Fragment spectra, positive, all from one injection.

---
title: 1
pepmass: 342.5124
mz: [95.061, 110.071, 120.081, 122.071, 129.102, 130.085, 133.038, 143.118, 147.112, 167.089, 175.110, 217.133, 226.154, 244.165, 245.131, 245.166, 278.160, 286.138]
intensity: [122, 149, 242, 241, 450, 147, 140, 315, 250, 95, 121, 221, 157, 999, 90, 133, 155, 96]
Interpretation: Low-mass fragments fit 120.081 C8H10N+, 95.061 C5H7N2+. Possible markers: 120.081 (phenylalanine immonium). Eluted at 3.7 min.

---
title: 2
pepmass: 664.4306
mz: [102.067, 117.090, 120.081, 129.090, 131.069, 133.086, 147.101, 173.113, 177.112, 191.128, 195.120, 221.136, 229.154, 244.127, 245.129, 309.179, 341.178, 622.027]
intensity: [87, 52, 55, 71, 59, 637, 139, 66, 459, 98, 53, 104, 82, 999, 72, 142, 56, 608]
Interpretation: Low-mass fragments fit 133.086 C6H13O3+, 120.081 C8H10N+. Possible markers: 133.086 (polyethylene glycol unit). Eluted at 6.9 min.

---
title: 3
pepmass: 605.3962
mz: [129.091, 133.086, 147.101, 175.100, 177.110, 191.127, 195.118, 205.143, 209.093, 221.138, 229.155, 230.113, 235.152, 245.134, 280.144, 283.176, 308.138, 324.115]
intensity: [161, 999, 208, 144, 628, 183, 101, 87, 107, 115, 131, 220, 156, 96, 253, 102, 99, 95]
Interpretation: Low-mass fragments fit 133.086 C6H13O3+, 129.091 C7H13O2+. Possible markers: 133.086 (polyethylene glycol unit). Eluted at 6.9 min.

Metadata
Species: Staphylococcus aureus
Instrument: maXis
Preparation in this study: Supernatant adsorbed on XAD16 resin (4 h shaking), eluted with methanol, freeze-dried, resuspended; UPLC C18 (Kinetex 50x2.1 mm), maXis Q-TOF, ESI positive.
Strain: JE2
Material: culture supernatant XAD16 extract
Treatment: monoculture
Method: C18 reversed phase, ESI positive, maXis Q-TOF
Medium: BHI liquid medium
Setting: anaerobic culture
Dataset: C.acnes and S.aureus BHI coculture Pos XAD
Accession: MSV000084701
